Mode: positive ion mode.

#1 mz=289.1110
271.1695 3
243.2117 10
217.1226 4
191.1436 60 C13H19O+ (loss of H2O4S)
183.1749 4
175.1115 4
173.1329 67
165.0919 3
163.1484 13 C12H19+ (loss of CH2O5S)
159.1170 4
149.1332 10 C11H17+ (loss of C2H4O5S)
149.0963 11 C10H13O+ (loss of C3H8O4S)
147.1170 8 C11H15+ (loss of C2H6O5S)
145.1014 12 C11H13+ (loss of C2H8O5S)
135.0807 30 C9H11O+ (loss of C4H10O4S)
133.1015 100 C10H13+ (loss of C3H8O5S)
131.0863 18 C10H11+ (loss of C3H10O5S)
123.0809 5 C8H11O+ (loss of C5H10O4S)
121.1017 35 C9H13+ (loss of C4H8O5S)
119.0860 10 C9H11+ (loss of C4H10O5S)
113.0970 4
109.1019 23 C8H13+ (loss of C5H8O5S)
109.0653 38 C7H9O+ (loss of C6H12O4S)
107.0860 23 C8H11+ (loss of C5H10O5S)
105.0704 11 C8H9+ (loss of C5H12O5S)
97.0653 10 C6H9O+ (loss of C7H12O4S)
95.0861 26 C7H11+ (loss of C6H10O5S)
95.0499 8 C6H7O+ (loss of C7H14O4S)
93.0705 12 C7H9+ (loss of C6H12O5S)
85.0653 3
83.0863 10 C6H11+
81.0706 17 C6H9+
79.0548 3
69.0707 12 C5H9+
67.0551 4 C5H7+
57.0708 4
Result: Best ion formula, uncertain: C13H21O5S+. (p = 0.81). Retention time: 15.4 min.

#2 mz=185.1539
185.1539 44 C11H21O2+ (precursor)
167.1434 38 C11H19O+ (loss of H2O)
167.1076 11
167.0707 9
161.9700 21
149.1327 29 C11H17+ (loss of 2 H2O)
149.0965 7
143.9595 15
139.1120 11 C9H15O+ (loss of C2H6O)
132.9673 8
127.1119 7 C8H15O+ (loss of C3H6O)
125.0966 12 C8H13O+ (loss of C3H8O)
123.1172 17 C9H15+ (loss of C2H6O2)
121.1016 29 C9H13+ (loss of C2H8O2)
117.9802 100
116.9724 33
115.9648 19
114.9568 29
111.0808 10 C7H11O+ (loss of C4H10O)
109.1018 27 C8H13+ (loss of C3H8O2)
107.0862 24 C8H11+ (loss of C3H10O2)
99.0810 7 C6H11O+ (loss of C5H10O)
97.1020 15 C7H13+ (loss of C4H8O2)
97.0654 24 C6H9O+ (loss of C5H12O)
95.0860 12 C7H11+ (loss of C4H10O2)
93.0705 23 C7H9+ (loss of C4H12O2)
85.0654 14 C5H9O+ (loss of C6H12O)
83.0863 32 C6H11+ (loss of C5H10O2)
83.0500 10 C5H7O+ (loss of C6H14O)
81.0706 18 C6H9+ (loss of C5H12O2)
71.0863 7 C5H11+ (loss of C6H10O2)
71.0500 12 C4H7O+ (loss of C7H14O)
69.0707 36 C5H9+ (loss of C6H12O2)
67.0551 15 C5H7+ (loss of C6H14O2)
57.0708 15 C4H9+ (loss of C7H12O2)
55.0553 13 C4H7+ (loss of C7H14O2)
Result: Ion C11H21O2+, likely [M+H]+ of C11H20O2; structure open. (p = 0.95). Retention time: 15.5 min.

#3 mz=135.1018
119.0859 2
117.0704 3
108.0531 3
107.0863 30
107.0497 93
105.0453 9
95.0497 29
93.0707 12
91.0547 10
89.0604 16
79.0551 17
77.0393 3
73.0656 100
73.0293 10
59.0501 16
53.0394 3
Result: [M+H]+ of C6H14O3, probably 2-(2-Ethoxyethoxy)ethanol, CCOCCOCCO. Retention time: 15.5 min.

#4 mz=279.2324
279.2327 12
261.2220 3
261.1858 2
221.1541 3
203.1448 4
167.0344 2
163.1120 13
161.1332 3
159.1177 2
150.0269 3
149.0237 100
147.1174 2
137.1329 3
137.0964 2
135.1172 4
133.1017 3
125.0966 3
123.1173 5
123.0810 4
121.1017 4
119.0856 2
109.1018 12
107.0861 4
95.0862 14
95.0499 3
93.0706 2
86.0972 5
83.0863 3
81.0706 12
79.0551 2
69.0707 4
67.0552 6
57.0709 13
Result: Composition C18H31O2+; not identified further. Some main peaks are unassigned, so the spectrum may be mixed. Retention time: 15.5 min.

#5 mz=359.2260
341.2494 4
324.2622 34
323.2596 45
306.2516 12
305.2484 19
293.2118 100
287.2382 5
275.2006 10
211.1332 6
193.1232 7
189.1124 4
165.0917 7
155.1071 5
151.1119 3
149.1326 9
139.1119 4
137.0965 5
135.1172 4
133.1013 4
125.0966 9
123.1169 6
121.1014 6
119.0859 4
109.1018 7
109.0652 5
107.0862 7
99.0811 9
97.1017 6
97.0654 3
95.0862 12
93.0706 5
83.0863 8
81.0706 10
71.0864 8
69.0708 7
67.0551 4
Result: Best ion formula, uncertain: C18H32NO6+. What was isolated is the M+1 isotope of that ion. Retention time: 15.5 min.

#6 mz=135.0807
135.0808 35 C9H11O+ (precursor)
119.0860 2
107.0861 37 C8H11+ (loss of CO)
107.0497 93 C7H7O+ (loss of C2H4)
105.0704 5 C8H9+ (loss of CH2O)
105.0456 10
95.0497 27 C6H7O+ (loss of C3H4)
93.0706 13 C7H9+ (loss of C2H2O)
91.0551 8 C7H7+ (loss of C2H4O)
89.0604 19
79.0550 24 C6H7+ (loss of C3H4O)
77.0393 2
73.0656 100
73.0292 6
59.0501 14 C3H7O+ (loss of C6H4)
53.0394 6 C4H5+ (loss of C5H6O)
Result: Composition C9H11O+; not identified further. (p = 1.00). Retention time: 15.5 min.

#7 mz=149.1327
149.1329 100 C11H17+ (precursor)
131.0856 13
131.0495 32
122.0330 6
121.1017 68 C9H13+ (loss of C2H4)
121.0654 13
121.0286 34
108.9048 24
107.0860 72 C8H11+ (loss of C3H6)
105.0710 11 C8H9+ (loss of C3H8)
103.0547 7
93.0707 73 C7H9+ (loss of C4H8)
91.0547 25 C7H7+ (loss of C4H10)
87.0448 13
81.0706 46 C6H9+ (loss of C5H8)
79.0550 25 C6H7+ (loss of C5H10)
73.0656 91
69.0708 8 C5H9+ (loss of C6H8)
67.0550 22 C5H7+ (loss of C6H10)
59.0501 64
Result: Composition C11H17+; not identified further. (p = 1.00). Retention time: 15.5 min.
Structure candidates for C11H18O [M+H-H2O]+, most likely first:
- Nopol, CC1(C)C2CC=C(CCO)C1C2: 0.08
- 3-[(1S)-4-methylcyclohex-3-en-1-yl]but-2-en-1-ol, CC1=CCC(C(C)=CCO)CC1: 0.05
- other: 0.87

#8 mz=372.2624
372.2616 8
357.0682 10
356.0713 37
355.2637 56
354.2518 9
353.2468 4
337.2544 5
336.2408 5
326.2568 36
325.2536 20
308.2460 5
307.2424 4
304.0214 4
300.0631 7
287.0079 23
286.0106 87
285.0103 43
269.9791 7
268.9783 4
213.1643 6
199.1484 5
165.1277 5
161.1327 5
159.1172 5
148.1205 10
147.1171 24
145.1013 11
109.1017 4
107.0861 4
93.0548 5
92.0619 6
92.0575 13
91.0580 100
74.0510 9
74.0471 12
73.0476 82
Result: Best ion formula, uncertain: C24H35O3+. What was isolated is the M+1 isotope of that ion. Retention time: 15.6 min.

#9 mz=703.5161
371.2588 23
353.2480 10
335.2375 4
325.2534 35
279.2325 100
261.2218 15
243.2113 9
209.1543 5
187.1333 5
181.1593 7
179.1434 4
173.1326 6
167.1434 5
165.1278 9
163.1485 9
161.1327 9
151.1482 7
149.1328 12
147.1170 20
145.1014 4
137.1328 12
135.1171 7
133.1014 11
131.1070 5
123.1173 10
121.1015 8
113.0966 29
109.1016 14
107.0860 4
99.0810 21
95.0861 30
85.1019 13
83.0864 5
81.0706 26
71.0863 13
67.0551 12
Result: Tentative formulas, best first: C42H71O8+, score 0.80. Top candidate: [M+H]+ of C42H70O8. Assuming C42H71O8+: fragment formulas: 371.2588 C24H35O3+, 353.2480 C24H33O2+, 335.2375 C24H31O+, 325.2534 C23H33O+, 279.2325 C18H31O2+, 261.2218 C18H29O+, 243.2113 C18H27+, 209.1543 C13H21O2+, 187.1333 C10H19O3+, 181.1593 C12H21O+, 179.1434 C12H19O+, 173.1326 C13H17+, 167.1434 C11H19O+, 165.1278 C11H17O+, 163.1485 C12H19+, 161.1327 C12H17+, 151.1482 C11H19+, 149.1328 C11H17+, 147.1170 C11H15+, 145.1014 C11H13+, 137.1328 C10H17+, 135.1171 C10H15+, 133.1014 C10H13+, 131.1070 C7H15O2+, 123.1173 C9H15+, 121.1015 C9H13+, 113.0966 C7H13O+, 109.1016 C8H13+, 107.0860 C8H11+, 99.0810 C6H11O+, 95.0861 C7H11+, 85.1019 C6H13+, 83.0864 C6H11+, 81.0706 C6H9+, 71.0863 C5H11+, 67.0551 C5H7+. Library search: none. Retention time: 15.6 min.

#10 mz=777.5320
372.2611 2
371.2589 69 C24H35O3+
353.2482 28 C24H33O2+
335.2375 12 C24H31O+
326.2567 3
325.2534 100 C23H33O+
307.2426 7 C23H31+
213.1645 2
165.1278 5 C11H17O+
161.1327 3
147.1171 13 C11H15+
145.1015 5 C11H13+
Result: Best ion formula, uncertain: C48H73O8+. (p = 0.90). Retention time: 15.6 min.

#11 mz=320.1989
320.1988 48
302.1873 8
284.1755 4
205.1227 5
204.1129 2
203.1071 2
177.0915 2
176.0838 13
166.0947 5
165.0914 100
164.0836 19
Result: Tentative formulas, best first: C15H31NO4P+, score 0.88. Top candidate: [M+H]+ of C15H30NO4P. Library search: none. Retention time: 15.6 min.

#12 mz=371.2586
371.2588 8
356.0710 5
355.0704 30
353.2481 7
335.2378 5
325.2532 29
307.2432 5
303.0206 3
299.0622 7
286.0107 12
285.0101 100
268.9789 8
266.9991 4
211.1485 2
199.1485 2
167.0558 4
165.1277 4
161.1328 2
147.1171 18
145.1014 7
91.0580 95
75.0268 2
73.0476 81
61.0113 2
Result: Likely siloxane background ion. (p = 0.95). Retention time: 15.6 min.

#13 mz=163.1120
163.1121 49 C11H15O+ (precursor)
145.1009 4 C11H13+ (loss of H2O)
145.0653 10
135.0434 3
131.0495 4
121.1015 31 C9H13+ (loss of C2H2O)
121.0651 24 C8H9O+ (loss of C3H6)
117.0702 12 C9H9+ (loss of C2H6O)
107.0858 17 C8H11+ (loss of C3H4O)
107.0709 22
107.0496 3
105.0345 2
101.0966 25
93.0706 10 C7H9+ (loss of C4H6O)
91.0546 4 C7H7+ (loss of C4H8O)
89.0604 100
83.0862 10 C6H11+ (loss of C5H4O)
81.0707 9 C6H9+ (loss of C5H6O)
79.0550 3
73.0656 32 C4H9O+ (loss of C7H6)
59.0501 3
57.0708 59 C4H9+ (loss of C7H6O)
55.0552 27 C4H7+ (loss of C7H8O)
51.9837 2
Result: Composition C11H15O+; not identified further. (p = 0.97). Retention time: 15.6 min.

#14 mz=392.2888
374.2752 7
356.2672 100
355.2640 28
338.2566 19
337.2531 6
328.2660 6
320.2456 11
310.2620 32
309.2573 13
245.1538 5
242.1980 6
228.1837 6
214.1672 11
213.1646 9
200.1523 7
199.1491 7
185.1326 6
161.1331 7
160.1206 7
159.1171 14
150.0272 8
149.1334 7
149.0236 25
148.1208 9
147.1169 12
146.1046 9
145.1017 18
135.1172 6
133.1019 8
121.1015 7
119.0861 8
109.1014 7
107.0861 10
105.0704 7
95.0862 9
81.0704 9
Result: Composition C24H39O4+; not identified further. What was isolated is the M+1 isotope of that ion. Retention time: 15.6 min.

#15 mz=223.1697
223.1693 30 C14H23O2+ (precursor)
206.0274 18
205.1597 29 C14H21O+ (loss of H2O)
187.1490 23 C14H19+ (loss of 2 H2O)
178.0322 7
177.1640 18 C13H21+ (loss of CH2O2)
177.0550 28
163.1481 14 C12H19+ (loss of C2H4O2)
163.1127 7 C11H15O+ (loss of C3H8O)
155.1436 31 C10H19O+ (loss of C4H4O)
153.0912 7 C9H13O2+ (loss of C5H10)
149.0963 8 C10H13O+ (loss of C4H10O)
149.0237 100
147.1175 6 C11H15+ (loss of C3H8O2)
145.1014 6 C11H13+ (loss of C3H10O2)
139.0392 8
131.0863 7
123.1171 13 C9H15+ (loss of C5H8O2)
123.0809 22 C8H11O+ (loss of C6H12O)
121.1017 52 C9H13+ (loss of C5H10O2)
121.0285 6
109.1017 21 C8H13+ (loss of C6H10O2)
107.0860 30 C8H11+ (loss of C6H12O2)
107.0496 5 C7H7O+ (loss of C7H16O)
99.0811 17 C6H11O+ (loss of C8H12O)
97.0654 9 C6H9O+ (loss of C8H14O)
95.0862 63 C7H11+ (loss of C7H12O2)
93.0705 29 C7H9+ (loss of C7H14O2)
85.1018 35 C6H13+ (loss of C8H10O2)
83.0863 13 C6H11+ (loss of C8H12O2)
81.0706 47 C6H9+ (loss of C8H14O2)
79.0549 6 C6H7+ (loss of C8H16O2)
71.0863 58 C5H11+ (loss of C9H12O2)
69.0707 26 C5H9+ (loss of C9H14O2)
67.0550 18 C5H7+ (loss of C9H16O2)
57.0709 35 C4H9+ (loss of C10H14O2)
Result: Composition C14H23O2+; not identified further. (p = 1.00). Retention time: 15.6 min.

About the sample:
Source: Mus musculus
Instrument: Q-Exactive
Study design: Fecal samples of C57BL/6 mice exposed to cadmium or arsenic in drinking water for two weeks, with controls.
This injection: medium: drinking water; strain: C57BL/6; material: feces; method: nanoLC Q-Exactive positive DDA; time: 2 weeks exposure
Data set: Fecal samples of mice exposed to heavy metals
